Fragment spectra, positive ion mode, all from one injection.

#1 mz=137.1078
    53.960, 8.0
    53.992, 8.6
    55.055, 11.3 C4H7+ (C4H6N2 lost)
    58.066, 12.8 C3H8N+ (C5H5N lost)
    69.034, 12.9
    70.066, 100.0 C4H8N+ (C4H5N lost)
    72.081, 38.2 C4H10N+ (C4H3N lost)
    80.050, 9.9 C5H6N+ (C3H7N lost)
    82.065, 39.4 C5H8N+ (C3H5N lost)
    83.061, 12.9 C4H7N2+ (C4H6 lost)
    94.065, 87.1 C6H8N+ (C2H5N lost)
    96.044, 39.6
    96.081, 29.3 C6H10N+ (C2H3N lost)
    97.065, 27.0
    97.076, 31.6 C5H9N2+ (C3H4 lost)
    98.060, 74.3
    108.044, 12.7
    110.084, 16.4
    111.062, 9.3
    111.092, 28.9 C6H11N2+ (C2H2 lost)
    111.969, 33.4
    112.076, 46.9
    121.076, 14.8 C7H9N2+ (CH4 lost)
    122.060, 67.0
    122.097, 33.5
    131.984, 9.3
Annotation: Best ion formula, uncertain: C8H13N2+. Confidence 0.80. RT = 0.6 min

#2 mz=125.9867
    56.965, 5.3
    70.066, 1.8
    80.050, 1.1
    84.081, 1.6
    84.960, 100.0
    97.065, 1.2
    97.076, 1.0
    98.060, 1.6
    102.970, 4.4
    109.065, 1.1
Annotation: Probably not a sample metabolite as such: calcium adduct ion, CaC3H4NO2+. Confidence 0.65. RT = 0.7 min

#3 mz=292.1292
    56.050, 1.2
    64.929, 1.0
    68.058, 1.1
    70.065, 4.5 C4H8N+
    72.081, 1.8
    84.045, 16.1 C4H6NO+
    86.097, 1.7
    93.922, 1.5
    94.107, 1.2
    99.044, 1.2
    107.050, 13.0 C7H7O+
    115.087, 1.7
    120.081, 2.0
    125.071, 3.7
    132.890, 1.4
    136.076, 100.0 C8H10NO+
    137.080, 2.8
    145.097, 1.6
    153.066, 9.4 C7H9N2O2+
    177.103, 2.1
    181.097, 4.0
    202.087, 13.4 C12H12NO2+ (C2H6N2O2 lost)
    219.114, 2.4
    247.108, 57.3 C13H15N2O3+ (CH3NO lost)
    248.111, 3.7
    292.128, 5.3 C14H18N3O4+ precursor
Annotation: Best ion formula, uncertain: C14H18N3O4+. Likely class: Carboxylic acids and derivatives. Confidence 0.76. RT = 0.7 min

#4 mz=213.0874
    70.066, 97.2 C4H8N+
    72.081, 24.6 C4H10N+
    84.081, 14.7 C5H10N+
    86.060, 10.2 C4H8NO+
    86.097, 16.0
    88.076, 12.4 C4H10NO+
    96.045, 18.4 C5H6NO+
    98.060, 44.3 C5H8NO+
    99.008, 9.4 C4H3O3+
    100.076, 13.3 C5H10NO+
    109.066, 13.4 C7H9O+
    110.061, 11.3 C6H8NO+
    112.076, 11.8 C6H10NO+
    114.055, 12.0 C5H8NO2+ (C4H5NO2 lost)
    115.087, 57.4 C5H11N2O+ (C4H2O3 lost)
    124.040, 9.5 C6H6NO2+ (C3H7NO2 lost)
    127.088, 20.0 C6H11N2O+ (C3H2O3 lost)
    152.071, 9.6 C8H10NO2+ (CH3NO2 lost)
    154.087, 11.8 C8H12NO2+ (CHNO2 lost)
    167.082, 63.0 C8H11N2O2+ (CH2O2 lost)
    167.119, 20.5
    168.103, 17.1
    171.077, 11.2 C7H11N2O3+ (C2H2O lost)
    180.114, 15.4
    195.077, 100.0 C9H11N2O3+ (H2O lost)
    195.115, 17.8
    196.081, 10.1
    213.087, 18.4 C9H13N2O4+ precursor
Annotation: Tentatively 4-oxo-4-[(2-oxopiperidin-3-yl)amino]but-2-enoic acid, O=C(O)C=CC(=O)NC1CCCNC1=O or a related isomer (C9H12N2O4, [M+H]+). Likely class: Carboxylic acids and derivatives. Confidence 0.51. RT = 0.7 min.
Possible structures for C9H12N2O4 [M+H]+ (probability): 4-oxo-4-[(2-oxopiperidin-3-yl)amino]but-2-enoic acid, O=C(O)C=CC(=O)NC1CCCNC1=O: 0.20 | none of these: 0.80

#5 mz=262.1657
    50.930, 4.1
    55.956, 3.5
    59.050, 4.3 C3H7O+
    70.066, 60.9
    72.082, 4.7
    84.045, 7.5
    86.097, 11.4
    101.060, 33.1 C5H9O2+
    102.064, 5.1
    109.065, 25.5 C7H9O+
    114.093, 11.2
    115.087, 5.0
    120.082, 8.0
    121.101, 7.0 C9H13+
    123.081, 7.6
    123.093, 8.8
    125.061, 6.0 C7H9O2+
    132.102, 6.2
    142.087, 9.2
    165.103, 7.3
    167.071, 8.6 C9H11O3+ (C3H13NO2 lost)
    167.119, 5.7
    169.086, 100.0 C9H13O3+ (C3H11NO2 lost)
    186.077, 4.8
    189.103, 4.8
    198.133, 4.5
    217.134, 15.0
    227.129, 12.8 C12H19O4+ (H2O + NH3 lost)
Annotation: Best ion formula, uncertain: C12H24NO5+. Confidence 0.86. RT = 0.7 min

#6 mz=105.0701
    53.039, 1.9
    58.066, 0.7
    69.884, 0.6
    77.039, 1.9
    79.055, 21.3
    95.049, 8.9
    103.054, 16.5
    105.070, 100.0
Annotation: The ion is C8H9+. RT = 0.7 min

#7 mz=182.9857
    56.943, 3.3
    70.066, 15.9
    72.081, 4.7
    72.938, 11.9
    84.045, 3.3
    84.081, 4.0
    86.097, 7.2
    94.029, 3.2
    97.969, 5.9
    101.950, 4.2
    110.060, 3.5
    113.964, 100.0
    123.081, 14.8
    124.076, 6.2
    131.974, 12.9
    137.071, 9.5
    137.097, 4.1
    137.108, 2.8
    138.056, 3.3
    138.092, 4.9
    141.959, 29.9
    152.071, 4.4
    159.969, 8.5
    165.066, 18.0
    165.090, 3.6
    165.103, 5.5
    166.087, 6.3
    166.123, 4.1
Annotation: Probably not a sample metabolite as such: iron adduct ion, FeC5H7N2O2+. Confidence 0.70. RT = 0.7 min

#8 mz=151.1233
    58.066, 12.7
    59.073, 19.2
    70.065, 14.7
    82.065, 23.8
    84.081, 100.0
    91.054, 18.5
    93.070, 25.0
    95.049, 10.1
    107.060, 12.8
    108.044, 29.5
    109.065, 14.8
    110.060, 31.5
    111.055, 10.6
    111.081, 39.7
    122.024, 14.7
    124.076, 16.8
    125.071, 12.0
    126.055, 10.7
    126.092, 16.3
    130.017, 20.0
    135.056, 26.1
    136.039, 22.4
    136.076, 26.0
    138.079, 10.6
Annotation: Best ion formula, uncertain: C9H15N2+. Some main peaks are unassigned, so the spectrum may be mixed. RT = 0.7 min

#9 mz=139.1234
    67.055, 1.1 C5H7+ (C3H8N2 lost)
    68.050, 6.6 C4H6N+ (C4H9N lost)
    68.081, 0.8
    69.070, 1.0 C5H9+ (C3H6N2 lost)
    70.066, 4.0 C4H8N+ (C4H7N lost)
    80.050, 1.0 C5H6N+ (C3H9N lost)
    82.065, 1.5 C5H8N+ (C3H7N lost)
    83.049, 2.1
    83.061, 1.9 C4H7N2+ (C4H8 lost)
    84.081, 1.2 C5H10N+ (C3H5N lost)
    92.068, 0.9
    93.070, 1.5 C7H9+ (CH6N2 lost)
    94.029, 0.9
    94.065, 2.3 C6H8N+ (C2H7N lost)
    95.086, 0.8 C7H11+ (CH4N2 lost)
    96.069, 4.2
    96.081, 13.0 C6H10N+ (C2H5N lost)
    97.065, 2.9
    97.076, 2.3 C5H9N2+ (C3H6 lost)
    98.060, 5.5
    111.092, 2.6 C6H11N2+ (C2H4 lost)
    111.968, 4.0
    112.076, 4.9
    121.065, 0.8
    122.061, 4.4
    122.096, 1.2 C8H12N+ (NH3 lost)
    132.918, 0.8
    139.123, 100.0 C8H15N2+ precursor
Annotation: The ion is C8H15N2+. A better scan would help confirm this. Confidence 0.97. RT = 0.8 min.
Possible structures for C8H14N2 [M+H]+ (probability): 4-pyrrol-1-ylbutan-1-amine, NCCCCn1cccc1: 0.23 | none of these: 0.77

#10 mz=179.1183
    70.066, 70.1 C4H8N+
    79.055, 9.1 C6H7+
    84.045, 100.0 C4H6NO+ (C6H9N lost)
    94.029, 32.3 C5H4NO+ (C5H11N lost)
    105.034, 21.6 C7H5O+ (C3H10N2 lost)
    111.969, 38.4
    120.081, 13.6 C8H10N+ (C2H5NO lost)
    121.065, 12.6 C8H9O+ (C2H6N2 lost)
    121.085, 9.0
    122.060, 19.1 C7H8NO+ (C3H7N lost)
    123.044, 17.1
    123.081, 19.9
    135.092, 7.7 C8H11N2+ (C2H4O lost)
    136.076, 39.2 C8H10NO+ (C2H5N lost)
    137.071, 27.8 C7H9N2O+ (C3H6 lost)
    138.092, 15.1 C8H12NO+ (C2H3N lost)
    139.087, 15.4 C7H11N2O+ (C3H4 lost)
    139.963, 10.6
    150.055, 24.1
    150.092, 33.1 C9H12NO+ (CH3N lost)
    153.066, 10.1
    153.102, 13.5 C8H13N2O+ (C2H2 lost)
    153.139, 18.6
    163.086, 27.0 C9H11N2O+ (CH4 lost)
    163.123, 42.9
    164.071, 40.1
    164.108, 29.4
    164.126, 7.4
Annotation: Best ion formula, uncertain: C10H15N2O+. Confidence 0.88. RT = 0.8 min

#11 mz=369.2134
    70.066, 100.0 C4H8N+
    72.081, 6.8 C4H10N+
    84.081, 4.1 C5H10N+
    86.060, 4.4 C4H8NO+
    86.097, 2.8
    110.071, 7.9 C5H8N3+
    115.087, 13.8 C5H11N2O+
    116.071, 25.4 C5H10NO2+
    127.087, 6.9 C6H11N2O+
    129.103, 9.6 C6H13N2O+
    140.072, 2.2
    143.083, 4.1 C6H11N2O2+
    155.082, 6.0 C7H11N2O2+
    157.097, 3.4
    169.098, 2.3
    169.134, 96.1 C9H17N2O+
    170.137, 5.1
    173.092, 55.8 C7H13N2O3+
    197.092, 2.9
    197.129, 19.8 C10H17N2O2+
    198.133, 2.7
    209.140, 3.8
    212.139, 2.5
    213.124, 2.4
    254.150, 11.4 C12H20N3O3+
    272.162, 3.4
    282.145, 5.7 C13H20N3O4+ (C4H9NO lost)
    369.215, 2.6 C17H29N4O5+ precursor
Annotation: [M+H]+ of C17H28N4O5; probably Pro-Val-Gly-Pro, CC(C)C(NC(=O)C1CCCN1)C(=O)NCC(=O)N1CCCC1C(=O)O or a near isomer. Likely class: Polypeptides. Confidence 0.73. RT = 0.8 min.
Possible structures for C17H28N4O5 [M+H]+ (probability): Pro-Val-Gly-Pro, CC(C)C(NC(=O)C1CCCN1)C(=O)NCC(=O)N1CCCC1C(=O)O: 0.73 | none of these: 0.27

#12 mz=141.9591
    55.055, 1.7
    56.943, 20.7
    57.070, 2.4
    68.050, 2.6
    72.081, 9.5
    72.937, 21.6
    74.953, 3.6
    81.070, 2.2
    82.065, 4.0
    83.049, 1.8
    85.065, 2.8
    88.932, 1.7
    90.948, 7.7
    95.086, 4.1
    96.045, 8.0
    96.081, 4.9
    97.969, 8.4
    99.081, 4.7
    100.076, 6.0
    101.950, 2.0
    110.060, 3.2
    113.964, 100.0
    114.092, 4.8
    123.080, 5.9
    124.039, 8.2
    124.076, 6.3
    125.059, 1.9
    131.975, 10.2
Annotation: Probably not a sample metabolite as such: iron adduct ion, FeC3H4NO2+. Confidence 0.97. RT = 0.8 min

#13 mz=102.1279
    55.055, 0.8 C4H7+ (C2H9N lost)
    56.965, 0.7
    57.034, 1.0
    57.070, 14.5 C4H9+ (C2H7N lost)
    58.066, 3.9 C3H8N+ (C3H8 lost)
    60.045, 1.7
    60.081, 4.0 C3H10N+ (C3H6 lost)
    67.055, 1.1
    72.081, 2.1 C4H10N+ (C2H6 lost)
    73.053, 0.7
    74.060, 1.8
    74.097, 13.3 C4H12N+ (C2H4 lost)
    78.997, 0.6
    84.045, 1.7
    84.052, 0.8
    84.081, 6.4
    84.960, 2.2
    85.065, 1.5
    102.128, 100.0 C6H16N+ precursor
Annotation: [M+H]+ of C6H15N; best candidate, uncertain: Triethylamine, CCN(CC)CC. Likely class: Organonitrogen compounds. Confidence 0.67. RT = 0.8 min.
Possible structures for C6H15N [M+H]+ (probability): Triethylamine, CCN(CC)CC: 0.67 | N,N-dimethylbutylamine, CCCCN(C)C: 0.03 | none of these: 0.30

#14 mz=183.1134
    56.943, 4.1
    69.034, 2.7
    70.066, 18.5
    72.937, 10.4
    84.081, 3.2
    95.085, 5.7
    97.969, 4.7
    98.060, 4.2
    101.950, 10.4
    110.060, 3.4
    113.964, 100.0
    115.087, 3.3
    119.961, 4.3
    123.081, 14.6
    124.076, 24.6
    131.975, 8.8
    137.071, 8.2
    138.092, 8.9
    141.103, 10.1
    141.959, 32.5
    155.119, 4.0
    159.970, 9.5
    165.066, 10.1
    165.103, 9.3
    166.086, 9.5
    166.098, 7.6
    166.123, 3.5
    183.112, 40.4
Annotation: Best ion formula, uncertain: C9H15N2O2+. A better scan would help confirm this. Some main peaks are unassigned, so the spectrum may be mixed. RT = 0.8 min

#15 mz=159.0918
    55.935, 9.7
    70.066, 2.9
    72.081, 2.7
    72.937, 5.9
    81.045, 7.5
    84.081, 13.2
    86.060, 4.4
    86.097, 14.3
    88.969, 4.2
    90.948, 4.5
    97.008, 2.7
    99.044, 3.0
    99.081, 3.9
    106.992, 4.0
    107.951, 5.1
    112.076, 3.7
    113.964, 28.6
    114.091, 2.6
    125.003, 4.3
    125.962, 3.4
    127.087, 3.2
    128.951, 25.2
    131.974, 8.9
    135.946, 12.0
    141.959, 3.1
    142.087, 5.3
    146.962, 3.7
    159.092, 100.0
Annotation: Ion C10H11N2+, likely [M+H]+ of C10H10N2; structure open. RT = 0.8 min

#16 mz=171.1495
    55.055, 2.3
    69.070, 4.4 C5H9+
    70.066, 100.0 C4H8N+
    71.069, 2.4
    72.081, 1.9
    74.097, 1.7
    83.086, 4.5 C6H11+ (C3H8N2O lost)
    84.081, 2.0
    84.960, 3.2
    86.097, 2.0
    88.953, 2.6
    93.070, 7.8 C7H9+ (C2H10N2O lost)
    100.112, 8.3 C6H14N+ (C3H5NO lost)
    107.085, 2.4
    110.068, 2.2
    111.045, 3.9
    111.081, 17.6 C7H11O+ (C2H8N2 lost)
    112.076, 3.0
    125.097, 13.1 C8H13O+ (CH6N2 lost)
    126.092, 8.1 C7H12NO+ (C2H7N lost)
    129.102, 2.2
    130.966, 1.9
    140.071, 3.1
    143.118, 2.8
    153.091, 3.4
    153.102, 2.6
    154.086, 4.1
    171.149, 51.3 C9H19N2O+ precursor
Annotation: Ion C9H19N2O+, likely [M+H]+ of C9H18N2O; structure open. Likely class: Carboxylic acids and derivatives. Confidence 0.80. RT = 0.8 min

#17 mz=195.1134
    70.066, 38.1 C4H8N+
    71.069, 2.4
    86.060, 0.6
    94.029, 0.7
    98.060, 9.1 C5H8NO+ (C5H7NO lost)
    99.063, 0.8
    111.092, 0.7
    134.097, 0.5
    135.092, 0.6
    136.076, 1.0
    137.072, 0.9
    149.108, 2.4 C9H13N2+ (CH2O2 lost)
    151.087, 0.9
    151.123, 0.9
    152.071, 0.7
    152.108, 0.8
    153.103, 1.4
    164.071, 0.6
    164.127, 0.6
    167.117, 0.5
    177.102, 1.7 C10H13N2O+ (H2O lost)
    178.086, 1.8 C10H12NO2+ (NH3 lost)
    178.122, 0.8
    179.082, 0.9
    179.119, 0.9
    195.113, 100.0 C10H15N2O2+ precursor
Annotation: Tentatively O=C1C2CCCN2C(=O)C2CCCN12 or a related isomer (C10H14N2O2, [M+H]+). Confidence 0.54. RT = 0.9 min.
Possible structures for C10H14N2O2 [M+H]+ (probability): O=C1C2CCCN2C(=O)C2CCCN12: 0.54 | C=CCC1NC(=O)C2CCCN2C1=O: 0.03 | none of these: 0.43

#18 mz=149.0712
    68.900, 1.1
    105.034, 17.9 C7H5O+ (CH4N2 lost)
    130.967, 1.9
    131.061, 2.3 C8H7N2+ (H2O lost)
    149.071, 100.0 C8H9N2O+ precursor
Annotation: Ion C8H9N2O+, likely [M+H]+ of C8H8N2O; structure open. Confidence 0.89. RT = 0.9 min.
Possible structures for C8H8N2O [M+H]+ (probability): 2-hydrazinylidene-1-phenylethanone, NN=CC(=O)c1ccccc1: 0.04 | 4-(furan-2-yl)-1,4-dihydropyrimidine, C1=CC(c2ccco2)N=CN1: 0.04 | 2-amino-1H-indol-6-ol, Nc1cc2ccc(O)cc2[nH]1: 0.03 | none of these: 0.89

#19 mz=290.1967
    70.065, 22.7
    72.081, 12.7
    74.097, 8.9
    76.986, 6.0
    86.097, 11.4
    101.060, 19.6 C5H9O2+
    109.065, 12.0 C7H9O+
    111.044, 25.0 C6H7O2+
    113.071, 7.0
    123.081, 12.1
    127.076, 33.4 C7H11O2+
    139.112, 17.5 C9H15O+
    167.107, 21.4
    169.086, 100.0
    181.124, 6.5
    185.093, 17.2
    227.128, 24.0 C12H19O4+ (C2H9NO lost)
    232.109, 6.4
    258.125, 12.4
Annotation: Best ion formula, uncertain: C14H28NO5+. Confidence 0.55. RT = 0.9 min

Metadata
Species: Homo sapiens
Acquired on: Q Exactive
Preparation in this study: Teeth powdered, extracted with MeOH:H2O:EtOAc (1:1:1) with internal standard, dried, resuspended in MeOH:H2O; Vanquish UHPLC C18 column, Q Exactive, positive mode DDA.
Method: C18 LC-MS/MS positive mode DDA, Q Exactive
Material: tooth crown (enamel and dentin)
Treatment: peroxymonosulfate bleaching
Title: phase 3 300 human teeth samples
Keywords: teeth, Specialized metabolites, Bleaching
